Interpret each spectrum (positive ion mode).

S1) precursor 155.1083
57.0343 160 C3H5O+
67.0549 369 C5H7+
72.9377 205
81.0705 166 C6H9+
85.0290 623 C4H5O2+
95.0862 657 C7H11+
97.0656 242 C6H9O+
99.0814 138 C6H11O+
109.0658 109 C7H9O+
109.1022 973 C8H13+
113.9645 231
131.9755 134
137.0974 298 C9H13O+
155.1080 999 C9H15O2+ (precursor)
Assignment: Ion C9H15O2+, likely [M+H]+ of C9H14O2; structure open. A better scan would help confirm this. RT 335 s.
Ranked candidates for C9H14O2 [M+H]+: 2-ethyl-2,6-dimethyl-3H-pyran-4-one, CCC1(C)CC(=O)C=C(C)O1, p=0.08; 6-methyl-2-propyl-2,3-dihydropyran-4-one, CCCC1CC(=O)C=C(C)O1, p=0.03; something else, p=0.89

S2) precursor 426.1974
55.0550 86 C4H7+
93.0711 82 C7H9+
95.0864 66 C7H11+
109.1022 75 C8H13+
125.0967 78 C8H13O+
126.0233 163 C2H8NO3S+
137.0975 145 C9H13O+
149.0973 103 C10H13O+
165.0923 999 C10H13O2+
189.0927 91
203.1089 275
283.1732 100 C16H27O2S+
301.1828 357
426.1982 333 C21H32NO6S+ (precursor)
Assignment: Ion C21H32NO6S+, likely [M+H]+ of C21H31NO6S; structure open. A better scan would help confirm this. RT 338 s.

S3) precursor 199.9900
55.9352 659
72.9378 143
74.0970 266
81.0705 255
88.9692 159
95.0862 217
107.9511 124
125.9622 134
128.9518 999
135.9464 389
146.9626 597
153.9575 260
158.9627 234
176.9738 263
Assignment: Reads as inorganic or metal-containing ion. RT 318 s.

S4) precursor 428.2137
67.0549 36
81.0705 48 C6H9+
95.0864 25
109.1022 27
119.0867 34
123.1179 37
126.0232 58 C2H8NO3S+
137.0975 104 C9H13O+
165.0925 999 C10H13O2+
167.0352 22
276.1290 116 C12H22NO4S+
303.1978 26
308.0503 29
428.2082 34 C21H34NO6S+ (precursor)
Assignment: Ion C21H34NO6S+, likely [M+H]+ of C21H33NO6S; structure open. Class: Benzopyrans. RT 338 s.
Ranked candidates for C21H33NO6S [M+H]+: Cc1c(C)c2c(c(C)c1O)CCC(C)(CCCC(C)C(=O)NCCS(=O)(=O)O)O2 (in silico), p=0.18; something else, p=0.82

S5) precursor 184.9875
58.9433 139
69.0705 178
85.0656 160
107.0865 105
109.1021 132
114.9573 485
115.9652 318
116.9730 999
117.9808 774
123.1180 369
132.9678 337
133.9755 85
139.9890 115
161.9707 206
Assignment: Reads as inorganic or metal-containing ion. A better scan would help confirm this. RT 343 s.

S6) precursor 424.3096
81.0711 52 C6H9+
95.0864 85 C7H11+
107.0865 119 C8H11+
121.1021 59 C9H13+
145.1028 78 C11H13+
149.9110 48
157.1026 116 C12H13+
159.1180 99 C12H15+
226.1895 55
335.2383 58 C24H31O+
353.2498 176 C24H33O2+
371.2603 999 C24H35O3+
389.2708 202 C24H37O4+
418.8292 58
Assignment: Ion C24H42NO5+, likely [M+NH4]+ of C24H38O5; structure open. Class: Steroids and steroid derivatives. A better scan would help confirm this. RT 324 s.
Ranked candidates for C24H38O5 [M+NH4]+: 3-Dehydrocholic acid, CC(CCC(=O)O)C1CCC2C3C(O)CC4CC(=O)CCC4(C)C3CC(O)C12C, p=0.37; CC(CCC(=O)O)C1CC(O)C2=C3CCC4CC(O)CCC4(C)C3CC(O)C21C, p=0.04; something else, p=0.59

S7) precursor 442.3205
81.0706 73 C6H9+
93.0709 65 C7H9+
95.0864 90 C7H11+
105.0707 65 C8H9+
107.0865 66 C8H11+
119.0867 96 C9H11+
145.1025 116 C11H13+
159.1183 109 C12H15+
171.1182 79 C13H15+
173.1342 69 C13H17+
199.1499 77 C15H19+
213.1658 100 C16H21+
371.2610 999 C24H35O3+
389.2715 450 C24H37O4+
Assignment: Tentative composition C24H44NO6+. Another ion of the same compound would help confirm this. RT 333 s.

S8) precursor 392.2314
55.0550 225 C4H7+
57.0342 226 C3H5O+
67.0550 260 C5H7+
81.0706 295 C6H9+
95.0863 277 C7H11+
97.0657 999 C6H9O+
99.0449 445 C5H7O2+
101.0607 498 C5H9O2+
109.0659 493 C7H9O+
113.0607 613 C6H9O2+
115.0766 258 C6H11O2+
123.0815 411 C8H11O+
131.0716 235 C6H11O3+
169.0874 240 C9H13O3+
Assignment: Ion C18H34NO8+, likely [M+NH4]+ of C18H30O8; structure open. A better scan would help confirm this. RT 327 s.
Ranked candidates for C18H30O8 [M+NH4]+: CC(OCC1CO1)C(OCC1CO1)C(OCC1CO1)C(C)OCC1CO1, p=0.07; C(OCC(COCC1CO1)C(COCC1CO1)COCC1CO1)C1CO1, p=0.04; something else, p=0.89

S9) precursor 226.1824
55.0550 257 C4H7+
69.0706 254 C5H9+
81.0706 299 C6H9+
83.0862 346 C6H11+
95.0863 237 C7H11+
97.1021 187 C7H13+
107.0866 183 C8H11+
114.9574 215
116.9731 361
117.9808 306
161.9711 412
163.1498 270 C12H19+
180.1763 400 C12H22N+
226.1819 999 C13H24NO2+ (precursor)
Assignment: Composition C13H24NO2+; not identified further. A better scan would help confirm this. RT 333 s.

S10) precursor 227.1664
57.0707 135 C4H9+
68.9978 18
69.0705 19
81.0707 19
107.0863 20
109.0658 29
121.1022 37
123.0816 72 C8H11O+
125.0972 35
149.0977 20
153.0924 105 C9H13O2+
169.0872 25
209.1555 999 C13H21O2+
227.1649 53 C13H23O3+ (precursor)
Assignment: Composition C13H23O3+; not identified further. A better scan would help confirm this. RT 338 s.

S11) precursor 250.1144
69.0705 230 C5H9+
72.9004 39
134.0473 206 C5H4N5+
165.0239 67 C6H5N4S+
182.0511 999 C6H8N5S+
190.8595 50
194.0505 83 C7H8N5S+
250.1137 600 C11H16N5S+ (precursor)
Assignment: Ion C11H16N5S+, likely [M+H]+ of C11H15N5S; structure open. A better scan would help confirm this. RT 336 s.
Ranked candidates for C11H15N5S [M+H]+: N-(3-methylbut-2-enyl)-2-methylsulfanyl-7H-purin-6-amine, CSc1nc(NCC=C(C)C)c2[nH]cnc2n1, p=0.42; something else, p=0.58

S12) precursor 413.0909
85.0293 71 C4H5O2+
113.0244 167 C5H5O3+
129.0193 227 C5H5O4+
141.0193 367 C6H5O4+
147.0456 196 C9H7O2+
153.0196 559 C7H5O4+
165.0197 630 C8H5O4+
183.0299 179 C8H7O5+
231.1404 91
273.0785 165 C15H13O5+
285.0784 92 C16H13O5+
288.1261 117
293.0316 999 C13H9O8+
413.0895 604 C21H17O9+ (precursor)
Assignment: Ion C21H17O9+, likely [M+H]+ of C21H16O9; structure open. RT 307 s.

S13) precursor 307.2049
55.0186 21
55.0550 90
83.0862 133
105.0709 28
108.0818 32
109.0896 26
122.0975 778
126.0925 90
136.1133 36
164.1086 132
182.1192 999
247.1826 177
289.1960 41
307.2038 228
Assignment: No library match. Candidate ion formulas, none certain: C17H27N2O3+ (score 0.57, explains 96%). If right, neutral C17H26N2O3, [M+H]+. Assuming C17H27N2O3+: fragment formulas: 247.1826 C15H23N2O+, 182.1192 C10H16NO2+, 164.1086 C10H14NO+, 126.0925 C7H12NO+, 122.0975 C8H12N+, 83.0862 C6H11+, 55.0550 C4H7+. Losses from the precursor: C2H4O2 to 247.1826. RT 325 s.

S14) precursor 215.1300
55.0550 83 C4H7+
57.0342 122 C3H5O+
59.0498 53 C3H7O+
69.0705 63 C5H9+
74.0969 85
79.0553 49 C6H7+
81.0707 51 C6H9+
95.0863 72 C7H11+
97.0658 211 C6H9O+
99.0450 110 C5H7O2+
121.1023 65 C9H13+
123.0816 999 C8H11O+
181.1240 101
189.0415 46
Assignment: Ion C11H19O4+, likely [M+H]+ of C11H18O4; structure open. RT 327 s.
Ranked candidates for C11H18O4 [M+H]+: COC1OC2(C)CC3CCCCC31OO2, p=0.06; 2-((1S)-1-Hydroxypentyl)-4-methoxy-2,3-dihydropyran-6-one, CCCCC(O)C1CC(OC)=CC(=O)O1, p=0.04; something else, p=0.90

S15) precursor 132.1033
69.0707 42 C5H9+
71.0519 14
86.0603 15
86.0972 999 C5H12N+
88.0050 351
89.0027 273
97.0106 163
98.0081 117
115.9649 83
116.9729 24
117.9607 33
132.1034 36 C6H14NO2+ (precursor)
Assignment: Ion C6H14NO2+, likely [M+H]+ of C6H13NO2; structure open. Class: Carboxylic acids and derivatives. A better scan would help confirm this. RT 323 s.
Ranked candidates for C6H13NO2 [M+H]+: Leucine, CC(C)CC(N)C(=O)O, p=0.11; Isoleucine, CCC(C)C(N)C(=O)O, p=0.05; Norleucine, CCCCC(N)C(=O)O, p=0.03; something else, p=0.81

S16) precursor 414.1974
67.0550 35
69.0706 65 C5H9+
81.0705 43 C6H9+
95.0863 62 C7H11+
111.1180 26
123.0815 91 C8H11O+
126.0230 252 C2H8NO3S+
151.0767 999 C9H11O2+
177.0917 26
191.1088 130
264.1288 54 C11H22NO4S+
271.1702 57
276.1283 43 C12H22NO4S+
289.1822 84
Assignment: Ion C20H32NO6S+, likely [M+H]+ of C20H31NO6S; structure open. Class: Benzopyrans. A better scan would help confirm this. RT 325 s.
Ranked candidates for C20H31NO6S [M+H]+: Cc1c(O)cc2c(c1C)OC(C)(CCCC(C)C(=O)NCCS(=O)(=O)O)CC2 (in silico), p=0.18; something else, p=0.82

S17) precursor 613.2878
119.0867 97 C9H11+
126.0231 607 C2H8NO3S+
157.1025 107 C12H13+
159.1184 124 C12H15+
199.1500 114
208.0658 144 C7H14NO4S+
209.1345 203
227.1454 148
319.2449 184
337.2551 377
462.2710 999
480.2820 606
498.2922 443 C23H48NO6S2+
516.3031 194 C26H46NO7S+
Assignment: Tentatively 3-Sulfocholyltaurine, CC(CCC(=O)NCCS(=O)(=O)O)C1CCC2C3C(O)CC4CC(OS(=O)(=O)O)CCC4(C)C3CC(O)C12C or a related isomer (C26H45NO10S2, [M+NH4]+). Class: Steroids and steroid derivatives. RT 327 s.
Ranked candidates for C26H45NO10S2 [M+NH4]+: 3-Sulfocholyltaurine, CC(CCC(=O)NCCS(=O)(=O)O)C1CCC2C3C(O)CC4CC(OS(=O)(=O)O)CCC4(C)C3CC(O)C12C, p=0.26; CC(CCC(=O)NCCS(=O)(=O)O)C1CCC2C3C(OS(=O)(=O)O)CC4CC(O)CCC4(C)C3CC(O)C12C, p=0.16; something else, p=0.58

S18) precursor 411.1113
97.0293 236 C5H5O2+
97.0656 64 C6H9O+
113.0244 176 C5H5O3+
119.0500 50 C8H7O+
125.0244 385 C6H5O3+
147.0457 237 C9H7O2+
149.0246 64 C8H5O3+
167.0354 999 C8H7O4+
179.0354 635 C9H7O4+
197.0459 120 C9H9O5+
287.0932 267 C16H15O5+
291.0522 937 C14H11O7+
299.0943 86 C17H15O5+
411.1100 480 C22H19O8+ (precursor)
Assignment: Ion C22H19O8+, likely [M+H]+ of C22H18O8; structure open. A better scan would help confirm this. RT 341 s.

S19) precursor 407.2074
61.0114 95 C2H5S+
81.0706 102 C6H9+
84.0816 999 C5H10N+
95.0864 269 C7H11+
123.0816 748 C8H11O+
129.1034 217 C6H13N2O+
171.0857 221 C9H15OS+
189.1252 93 C8H17N2O3+
219.0892 375
254.1591 175 C14H24NOS+
302.1628 99 C15H28NOS2+
359.2026 237 C17H31N2O4S+
371.2618 88
407.2048 169 C18H35N2O4S2+ (precursor)
Assignment: Ion C18H35N2O4S2+, likely [M+H]+ of C18H34N2O4S2; structure open. A better scan would help confirm this. RT 331 s.

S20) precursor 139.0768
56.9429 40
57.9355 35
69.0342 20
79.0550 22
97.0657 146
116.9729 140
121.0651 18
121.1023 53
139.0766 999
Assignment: Composition C8H11O2+; not identified further. A better scan would help confirm this. RT 336 s.

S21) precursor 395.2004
81.0705 114 C6H9+
96.0816 56 C6H10N+
107.0500 87 C7H7O+
120.0820 143 C8H10N+
124.0769 191 C7H10NO+
198.0929 126 C13H12NO+
211.1003 53
212.1087 266 C14H14NO+
226.1246 316 C15H16NO+
254.1196 100 C16H16NO2+
271.1225 752
272.1304 999 C16H18NO3+
289.1570 50
395.1996 869 C23H27N2O4+ (precursor)
Assignment: Ion C23H27N2O4+, likely [M+H]+ of C23H26N2O4; structure open. A better scan would help confirm this. RT 340 s.

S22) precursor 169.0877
55.0549 61 C4H7+
67.0550 53 C5H7+
79.0550 100 C6H7+
81.0705 570 C6H9+
95.0860 82 C7H11+
104.9520 53
109.0659 999 C7H9O+
111.0451 188 C6H7O2+
123.0814 521 C8H11O+
141.1395 67
142.8913 67
169.0881 121 C9H13O3+ (precursor)
Assignment: Ion C9H13O3+, likely [M+H]+ of C9H12O3; structure open. A better scan would help confirm this. RT 313 s.
Ranked candidates for C9H12O3 [M+H]+: 3-methyl-2-(3-oxobutyl)-2H-furan-5-one, CC(=O)CCC1OC(=O)C=C1C, p=0.36; 3,5-dimethyl-5-(2-oxopropyl)furan-2-one, CC(=O)CC1(C)C=C(C)C(=O)O1, p=0.09; CC(=O)CCC1=C(C)COC1=O (in silico), p=0.05; something else, p=0.50

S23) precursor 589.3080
211.1248 60 C14H15N2+
299.1416 124
301.1583 57
332.1793 83
333.1855 315 C23H25O2+
346.1939 823
348.2103 260
392.1985 83
405.2092 94
406.2154 189
421.2413 79
464.2217 639
465.2292 346 C28H33O6+
589.3071 999 C33H41N4O6+ (precursor)
Assignment: Ion C33H41N4O6+, likely [M+H]+ of C33H40N4O6; structure open. Class: Tetrapyrroles and derivatives. RT 328 s.
Ranked candidates for C33H40N4O6 [M+H]+: CC=C1C(=CC2=NC(=Cc3[nH]c(CC4NC(=O)C(CC)=C4C)c(C)c3CCC(=O)O)C(CCC(=O)O)=C2C)NC(=O)C1C (in silico), p=0.10; something else, p=0.90

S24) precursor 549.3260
107.0501 134 C7H7O+
107.0863 121 C8H11+
126.0232 470 C2H8NO3S+
145.1024 98 C11H13+
159.1184 106 C12H15+
197.1348 173
199.1497 97
253.1969 83
307.2448 149
335.2383 98
460.2552 103 C26H38NO4S+
478.2661 999 C26H40NO5S+
496.2767 219 C26H42NO6S+
514.2883 174 C26H44NO7S+
Assignment: Tentatively CC(CC(O)C(=O)NCCS(=O)(=O)O)C1CCC2C3C(O)CC4CC(O)CCC4(C)C3CC(O)C12C or a related isomer (C26H45NO8S, [M+NH4]+). Class: Steroids and steroid derivatives. RT 313 s.
Ranked candidates for C26H45NO8S [M+NH4]+: CC(CC(O)C(=O)NCCS(=O)(=O)O)C1CCC2C3C(O)CC4CC(O)CCC4(C)C3CC(O)C12C, p=0.25; CC(CC(O)C(=O)NCCS(=O)(=O)O)C1CC(O)C2C3C(O)CC4CC(O)CCC4(C)C3CCC12C, p=0.07; something else, p=0.68

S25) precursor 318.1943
59.0499 196 C3H7O+
69.0706 146 C5H9+
95.0862 182 C7H11+
97.0657 999 C6H9O+
99.0449 438 C5H7O2+
101.0606 610 C5H9O2+
109.0657 118 C7H9O+
113.0609 260 C6H9O2+
115.0764 475 C6H11O2+
123.0818 203 C8H11O+
137.0973 165 C9H13O+
155.1079 134 C9H15O2+
157.0875 150 C8H13O3+
301.1672 157 C15H25O6+
Assignment: Ion C15H28NO6+, likely [M+NH4]+ of C15H24O6; structure open. A better scan would help confirm this. RT 314 s.

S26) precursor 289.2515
53.9649 35
55.0344 37
93.0707 49 C7H9+
97.0659 72 C6H9O+
97.1019 46 C7H13+
180.1758 58 C12H22N+
226.1822 999 C13H24NO2+
244.1931 115 C13H26NO3+
Assignment: Tentative composition C15H33N2O3+. A better scan would help confirm this. RT 334 s.

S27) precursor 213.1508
85.0656 169 C5H9O+
88.0765 278
97.0658 209 C6H9O+
107.0865 284 C8H11+
109.1022 529 C8H13+
111.0814 169 C7H11O+
115.0764 197 C6H11O2+
119.0866 189 C9H11+
121.1022 628 C9H13+
135.1179 162 C10H15+
137.0974 999 C9H13O+
149.1342 306 C11H17+
177.1293 380 C12H17O+
195.1398 654 C12H19O2+
Assignment: Ion C12H21O3+, likely [M+H]+ of C12H20O3; structure open. A better scan would help confirm this. RT 328 s.

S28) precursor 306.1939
55.0550 87 C4H7+
57.0343 148 C3H5O+
59.0498 135 C3H7O+
67.0548 113 C5H7+
69.0705 166 C5H9+
71.0498 92 C4H7O+
79.0549 122 C6H7+
97.0657 386 C6H9O+
99.0450 93 C5H7O2+
108.0533 96
111.0814 139 C7H11O+
113.0606 999 C6H9O2+
180.1033 689
181.1071 774 C7H17O5+
Assignment: Tentative composition C14H28NO6+. A better scan would help confirm this. RT 318 s.

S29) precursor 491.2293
67.0549 52 C5H7+
70.0294 70 C3H4NO+
79.0548 64 C6H7+
81.0705 53 C6H9+
88.0401 999 C3H6NO2+
91.0551 76 C7H7+
93.0707 45 C7H9+
105.0708 82 C8H9+
119.0866 68 C9H11+
120.0125 67 C3H6NO2S+
133.1023 41 C10H13+
189.1655 53
402.1795 287 C19H32NO4S2+
491.2283 263 C22H39N2O6S2+ (precursor)
Assignment: Ion C22H39N2O6S2+, likely [M+H]+ of C22H38N2O6S2; structure open. RT 325 s.

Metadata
Sample origin: Mus musculus
Acquired on: Q Exactive
Study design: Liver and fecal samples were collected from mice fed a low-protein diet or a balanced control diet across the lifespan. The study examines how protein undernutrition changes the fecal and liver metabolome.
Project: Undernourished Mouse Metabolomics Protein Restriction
